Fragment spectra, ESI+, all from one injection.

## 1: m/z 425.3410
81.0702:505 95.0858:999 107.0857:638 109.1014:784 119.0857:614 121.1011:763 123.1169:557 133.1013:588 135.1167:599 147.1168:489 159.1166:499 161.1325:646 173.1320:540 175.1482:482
Small ions: 119.0857 C9H11+, 109.1014 C8H13+, 107.0857 C8H11+, 95.0858 C7H11+, 81.0702 C6H9+. Elutes at 223 s.

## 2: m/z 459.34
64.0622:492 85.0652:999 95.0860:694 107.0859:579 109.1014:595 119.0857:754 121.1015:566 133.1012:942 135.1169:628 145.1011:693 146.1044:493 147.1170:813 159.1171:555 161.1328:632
Small ions: 145.1011 C11H13+, 119.0857 C9H11+, 109.1014 C8H13+, 107.0859 C8H11+, 95.0860 C7H11+, 85.0652 C5H9O+. Elutes at 232 s.

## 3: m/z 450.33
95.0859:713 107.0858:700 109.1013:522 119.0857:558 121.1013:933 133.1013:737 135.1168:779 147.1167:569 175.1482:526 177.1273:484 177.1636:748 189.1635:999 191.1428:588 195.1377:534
Small ions: 119.0857 C9H11+, 109.1013 C8H13+, 107.0858 C8H11+, 95.0859 C7H11+. Elutes at 233 s.

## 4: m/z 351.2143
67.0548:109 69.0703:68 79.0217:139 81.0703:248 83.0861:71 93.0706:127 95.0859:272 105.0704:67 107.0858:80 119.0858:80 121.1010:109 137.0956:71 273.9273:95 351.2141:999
Small ions: 119.0858 C9H11+, 107.0858 C8H11+, 105.0704 C8H9+, 95.0859 C7H11+, 93.0706 C7H9+, 83.0861 C6H11+, 81.0703 C6H9+, 69.0703 C5H9+, 67.0548 C5H7+. Elutes at 237 s.

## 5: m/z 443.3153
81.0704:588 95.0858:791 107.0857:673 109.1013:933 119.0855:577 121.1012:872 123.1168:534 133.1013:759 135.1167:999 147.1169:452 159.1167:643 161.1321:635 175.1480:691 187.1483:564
Small ions: 119.0855 C9H11+, 109.1013 C8H13+, 107.0857 C8H11+, 95.0858 C7H11+, 81.0704 C6H9+. Elutes at 239 s.

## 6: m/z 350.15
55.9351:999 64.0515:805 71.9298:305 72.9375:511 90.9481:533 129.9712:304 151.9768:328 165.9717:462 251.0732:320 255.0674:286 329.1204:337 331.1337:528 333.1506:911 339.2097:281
Reads as iron adduct ion (FeC13H30N2O5+). (p = 0.75). Elutes at 241 s.

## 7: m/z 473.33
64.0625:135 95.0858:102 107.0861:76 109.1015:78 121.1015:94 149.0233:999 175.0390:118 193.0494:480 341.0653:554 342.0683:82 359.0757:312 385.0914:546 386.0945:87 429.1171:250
Small ions: 109.1015 C8H13+, 107.0861 C8H11+, 95.0858 C7H11+. Elutes at 243 s.

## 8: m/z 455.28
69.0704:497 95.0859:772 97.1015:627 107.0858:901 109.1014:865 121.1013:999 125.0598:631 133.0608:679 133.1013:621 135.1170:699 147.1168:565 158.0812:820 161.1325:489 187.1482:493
Small ions: 158.0812 C7H12NO3+, 125.0598 C7H9O2+, 109.1014 C8H13+, 107.0858 C8H11+, 97.1015 C7H13+, 95.0859 C7H11+, 69.0704 C5H9+. Elutes at 244 s.

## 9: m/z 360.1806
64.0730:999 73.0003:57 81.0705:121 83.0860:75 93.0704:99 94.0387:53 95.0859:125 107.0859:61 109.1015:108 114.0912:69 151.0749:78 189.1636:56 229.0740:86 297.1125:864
Small ions: 114.0912 C6H12NO+, 109.1015 C8H13+, 107.0859 C8H11+, 95.0859 C7H11+, 93.0704 C7H9+, 83.0860 C6H11+, 81.0705 C6H9+. Elutes at 247 s.

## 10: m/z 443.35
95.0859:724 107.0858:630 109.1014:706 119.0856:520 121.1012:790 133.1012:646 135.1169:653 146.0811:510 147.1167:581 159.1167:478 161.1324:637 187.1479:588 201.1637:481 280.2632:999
Small ions: 146.0811 C6H12NO3+, 119.0856 C9H11+, 109.1014 C8H13+, 107.0858 C8H11+, 95.0859 C7H11+. Elutes at 251 s.

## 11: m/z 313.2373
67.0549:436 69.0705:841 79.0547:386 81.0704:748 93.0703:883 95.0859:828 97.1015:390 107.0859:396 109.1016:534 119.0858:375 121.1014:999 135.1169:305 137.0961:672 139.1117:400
Small ions: 139.1117 C9H15O+, 137.0961 C9H13O+, 109.1016 C8H13+, 107.0859 C8H11+, 97.1015 C7H13+, 95.0859 C7H11+, 93.0703 C7H9+, 81.0704 C6H9+, 79.0547 C6H7+, 69.0705 C5H9+, 67.0549 C5H7+. Elutes at 254 s.

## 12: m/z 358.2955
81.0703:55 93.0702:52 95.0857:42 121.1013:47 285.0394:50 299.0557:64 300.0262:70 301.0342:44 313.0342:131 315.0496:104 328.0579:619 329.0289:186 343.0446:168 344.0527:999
Small ions: 93.0702 C7H9+, 81.0703 C6H9+. Elutes at 254 s.

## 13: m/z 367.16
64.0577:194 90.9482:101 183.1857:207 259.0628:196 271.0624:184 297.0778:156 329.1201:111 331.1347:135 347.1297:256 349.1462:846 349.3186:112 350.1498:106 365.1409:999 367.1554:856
No annotation. Elutes at 255 s.

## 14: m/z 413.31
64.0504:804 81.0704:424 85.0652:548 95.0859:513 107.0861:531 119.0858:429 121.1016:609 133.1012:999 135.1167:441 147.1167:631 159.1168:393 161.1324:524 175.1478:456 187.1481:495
Small ions: 119.0858 C9H11+, 107.0861 C8H11+, 95.0859 C7H11+, 85.0652 C5H9O+, 81.0704 C6H9+. Elutes at 264 s.

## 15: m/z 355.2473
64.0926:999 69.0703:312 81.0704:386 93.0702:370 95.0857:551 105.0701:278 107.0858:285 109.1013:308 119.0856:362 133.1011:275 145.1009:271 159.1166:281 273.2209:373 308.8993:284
Small ions: 145.1009 C11H13+, 119.0856 C9H11+, 109.1013 C8H13+, 107.0858 C8H11+, 105.0701 C8H9+, 95.0857 C7H11+, 93.0702 C7H9+, 81.0704 C6H9+, 69.0703 C5H9+. Elutes at 266 s.

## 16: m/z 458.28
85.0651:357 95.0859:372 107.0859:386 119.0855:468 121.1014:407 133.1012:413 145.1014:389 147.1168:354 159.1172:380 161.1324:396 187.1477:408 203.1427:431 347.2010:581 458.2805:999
Small ions: 145.1014 C11H13+, 119.0855 C9H11+, 107.0859 C8H11+, 95.0859 C7H11+, 85.0651 C5H9O+. Elutes at 270 s.

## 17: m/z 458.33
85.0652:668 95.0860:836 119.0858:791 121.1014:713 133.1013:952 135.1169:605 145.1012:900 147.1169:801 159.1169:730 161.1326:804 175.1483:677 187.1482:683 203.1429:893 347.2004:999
Small ions: 145.1012 C11H13+, 119.0858 C9H11+, 95.0860 C7H11+, 85.0652 C5H9O+. Elutes at 270 s.

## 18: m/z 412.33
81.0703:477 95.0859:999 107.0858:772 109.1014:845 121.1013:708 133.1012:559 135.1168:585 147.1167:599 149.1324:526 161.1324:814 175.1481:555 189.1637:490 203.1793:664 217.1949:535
The ion is C28H43O2+. What was isolated is the M+1 isotope of that ion. (p = 0.94). Elutes at 277 s.

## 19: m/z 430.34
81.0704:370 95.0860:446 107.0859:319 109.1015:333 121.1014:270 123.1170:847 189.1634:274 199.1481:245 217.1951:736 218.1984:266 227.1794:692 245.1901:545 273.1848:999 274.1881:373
The ion is C28H45O3+. What was isolated is the M+1 isotope of that ion. (p = 0.94). Elutes at 278 s.

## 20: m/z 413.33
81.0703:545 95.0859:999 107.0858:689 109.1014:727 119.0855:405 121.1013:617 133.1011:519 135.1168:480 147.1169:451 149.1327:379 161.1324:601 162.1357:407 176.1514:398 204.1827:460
Small ions: 119.0855 C9H11+, 109.1014 C8H13+, 107.0858 C8H11+, 95.0859 C7H11+, 81.0703 C6H9+. Elutes at 278 s.

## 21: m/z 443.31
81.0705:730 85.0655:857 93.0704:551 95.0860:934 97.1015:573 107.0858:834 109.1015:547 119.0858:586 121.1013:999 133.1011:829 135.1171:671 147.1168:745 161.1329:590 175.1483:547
Small ions: 119.0858 C9H11+, 109.1015 C8H13+, 107.0858 C8H11+, 97.1015 C7H13+, 95.0860 C7H11+, 93.0704 C7H9+, 85.0655 C5H9O+, 81.0705 C6H9+. Elutes at 287 s.

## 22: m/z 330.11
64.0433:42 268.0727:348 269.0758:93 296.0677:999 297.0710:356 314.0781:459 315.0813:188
Likely metal adduct ion. (p = 0.50). Elutes at 287 s.

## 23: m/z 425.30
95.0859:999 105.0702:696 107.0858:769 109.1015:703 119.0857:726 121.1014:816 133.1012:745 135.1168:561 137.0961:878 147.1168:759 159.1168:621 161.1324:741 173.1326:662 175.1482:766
Small ions: 173.1326 C13H17+, 137.0961 C9H13O+, 119.0857 C9H11+, 109.1015 C8H13+, 107.0858 C8H11+, 105.0702 C8H9+, 95.0859 C7H11+. Elutes at 288 s.

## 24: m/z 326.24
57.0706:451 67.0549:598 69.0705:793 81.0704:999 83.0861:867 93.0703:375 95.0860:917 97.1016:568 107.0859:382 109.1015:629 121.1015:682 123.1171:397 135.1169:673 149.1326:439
Best ion formula, uncertain: C19H33O4+. What was isolated is the M+1 isotope of that ion. (p = 0.88). Elutes at 291 s.

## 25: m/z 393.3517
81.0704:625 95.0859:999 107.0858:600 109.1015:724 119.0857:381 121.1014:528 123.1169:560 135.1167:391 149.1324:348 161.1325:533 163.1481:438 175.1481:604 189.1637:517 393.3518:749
Small ions: 163.1481 C12H19+, 119.0857 C9H11+, 109.1015 C8H13+, 107.0858 C8H11+, 95.0859 C7H11+, 81.0704 C6H9+. Elutes at 293 s.

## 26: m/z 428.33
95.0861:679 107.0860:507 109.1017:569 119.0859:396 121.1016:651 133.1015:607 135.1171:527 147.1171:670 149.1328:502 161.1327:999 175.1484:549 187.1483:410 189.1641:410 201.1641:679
Small ions: 119.0859 C9H11+, 109.1017 C8H13+, 107.0860 C8H11+, 95.0861 C7H11+. Elutes at 294 s.

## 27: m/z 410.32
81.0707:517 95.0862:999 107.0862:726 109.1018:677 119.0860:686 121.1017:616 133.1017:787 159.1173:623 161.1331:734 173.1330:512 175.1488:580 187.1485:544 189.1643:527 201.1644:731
Small ions: 173.1330 C13H17+, 119.0860 C9H11+, 109.1018 C8H13+, 107.0862 C8H11+, 95.0862 C7H11+. Elutes at 296 s.

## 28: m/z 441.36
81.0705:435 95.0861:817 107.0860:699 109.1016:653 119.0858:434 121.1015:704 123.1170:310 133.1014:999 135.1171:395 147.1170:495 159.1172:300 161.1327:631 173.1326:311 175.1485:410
Small ions: 173.1326 C13H17+, 119.0858 C9H11+, 109.1016 C8H13+, 107.0860 C8H11+, 95.0861 C7H11+, 81.0705 C6H9+. Elutes at 298 s.

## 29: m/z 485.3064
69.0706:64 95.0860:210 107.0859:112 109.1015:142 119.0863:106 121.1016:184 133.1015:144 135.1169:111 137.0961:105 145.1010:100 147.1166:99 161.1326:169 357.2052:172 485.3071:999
Small ions: 145.1010 C11H13+, 137.0961 C9H13O+, 119.0863 C9H11+, 109.1015 C8H13+, 107.0859 C8H11+, 95.0860 C7H11+, 69.0706 C5H9+. Elutes at 306 s.

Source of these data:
Source: Euphorbiaceae
Mass spectrometer: Q-Exactive Plus
Study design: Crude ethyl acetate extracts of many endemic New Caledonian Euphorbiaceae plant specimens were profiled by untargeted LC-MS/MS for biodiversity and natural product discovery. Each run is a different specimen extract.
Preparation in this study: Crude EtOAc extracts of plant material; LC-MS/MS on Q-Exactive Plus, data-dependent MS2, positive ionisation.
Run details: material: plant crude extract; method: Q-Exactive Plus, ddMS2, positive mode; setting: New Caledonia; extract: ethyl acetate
Study: New Caledonian Euphorbiaceae part2
Accession: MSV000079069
